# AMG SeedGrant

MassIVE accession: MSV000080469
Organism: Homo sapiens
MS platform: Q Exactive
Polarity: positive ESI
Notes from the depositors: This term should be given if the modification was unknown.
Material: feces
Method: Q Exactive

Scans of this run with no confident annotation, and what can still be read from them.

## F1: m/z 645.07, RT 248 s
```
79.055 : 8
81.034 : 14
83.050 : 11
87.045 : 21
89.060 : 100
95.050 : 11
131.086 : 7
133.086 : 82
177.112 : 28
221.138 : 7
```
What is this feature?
Low-mass fragments fit 133.086 C6H13O3+, 131.086 C10H11+, 95.050 C6H7O+, 89.060 C4H9O2+, 87.045 C4H7O2+, 83.050 C5H7O+, 81.034 C5H5O+, 79.055 C6H7+. Commonly read as 133.086 (polyethylene glycol unit), 89.060 (polyethylene glycol unit), though other structures fit.

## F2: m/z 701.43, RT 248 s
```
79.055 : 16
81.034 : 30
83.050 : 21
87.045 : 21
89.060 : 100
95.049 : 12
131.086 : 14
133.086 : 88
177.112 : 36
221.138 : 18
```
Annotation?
Low-mass fragments fit 133.086 C6H13O3+, 131.086 C10H11+, 95.049 C6H7O+, 89.060 C4H9O2+, 87.045 C4H7O2+, 83.050 C5H7O+, 81.034 C5H5O+, 79.055 C6H7+. Commonly read as 133.086 (polyethylene glycol unit), 89.060 (polyethylene glycol unit), though other structures fit.

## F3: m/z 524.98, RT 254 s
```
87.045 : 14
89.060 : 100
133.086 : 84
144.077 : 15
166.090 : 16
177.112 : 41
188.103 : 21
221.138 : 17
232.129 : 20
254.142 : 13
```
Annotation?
Low-mass fragments fit 144.077 C5H10N3O2+, 133.086 C6H13O3+, 89.060 C4H9O2+, 87.045 C4H7O2+. Commonly read as 133.086 (polyethylene glycol unit), 89.060 (polyethylene glycol unit), though other structures fit.

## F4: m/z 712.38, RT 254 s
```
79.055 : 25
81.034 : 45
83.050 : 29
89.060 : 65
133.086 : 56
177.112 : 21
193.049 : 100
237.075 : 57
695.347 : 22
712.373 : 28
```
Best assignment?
Low-mass fragments fit 133.086 C6H13O3+, 89.060 C4H9O2+, 83.050 C5H7O+, 81.034 C5H5O+, 79.055 C6H7+. Commonly read as 133.086 (polyethylene glycol unit), 89.060 (polyethylene glycol unit), though other structures fit.

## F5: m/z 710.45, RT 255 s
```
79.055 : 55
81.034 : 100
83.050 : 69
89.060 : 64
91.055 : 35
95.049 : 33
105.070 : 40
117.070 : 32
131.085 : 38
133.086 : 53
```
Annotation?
Low-mass fragments fit 133.086 C6H13O3+, 131.085 C10H11+, 117.070 C9H9+, 105.070 C8H9+, 95.049 C6H7O+, 91.055 C7H7+, 89.060 C4H9O2+, 83.050 C5H7O+, 81.034 C5H5O+, 79.055 C6H7+. Commonly read as 133.086 (polyethylene glycol unit), 91.055 (benzyl or tropylium), 89.060 (polyethylene glycol unit), though other structures fit.

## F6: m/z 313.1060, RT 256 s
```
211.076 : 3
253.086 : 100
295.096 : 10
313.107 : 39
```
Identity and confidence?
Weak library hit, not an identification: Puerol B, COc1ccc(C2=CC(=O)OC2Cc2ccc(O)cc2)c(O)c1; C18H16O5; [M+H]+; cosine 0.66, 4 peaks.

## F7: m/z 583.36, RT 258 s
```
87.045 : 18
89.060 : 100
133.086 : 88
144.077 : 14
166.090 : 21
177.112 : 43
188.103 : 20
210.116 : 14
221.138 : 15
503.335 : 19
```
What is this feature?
Low-mass fragments fit 144.077 C5H10N3O2+, 133.086 C6H13O3+, 89.060 C4H9O2+, 87.045 C4H7O2+. Commonly read as 133.086 (polyethylene glycol unit), 89.060 (polyethylene glycol unit), though other structures fit.

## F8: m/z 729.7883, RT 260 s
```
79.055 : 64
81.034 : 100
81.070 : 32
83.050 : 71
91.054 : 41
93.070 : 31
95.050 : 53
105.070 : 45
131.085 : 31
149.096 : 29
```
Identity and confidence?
Low-mass fragments fit 149.096 C10H13O+, 131.085 C10H11+, 105.070 C8H9+, 95.050 C6H7O+, 93.070 C7H9+, 91.054 C7H7+, 83.050 C5H7O+, 81.070 C6H9+, 81.034 C5H5O+, 79.055 C6H7+. Commonly read as 91.054 (benzyl or tropylium), though other structures fit.
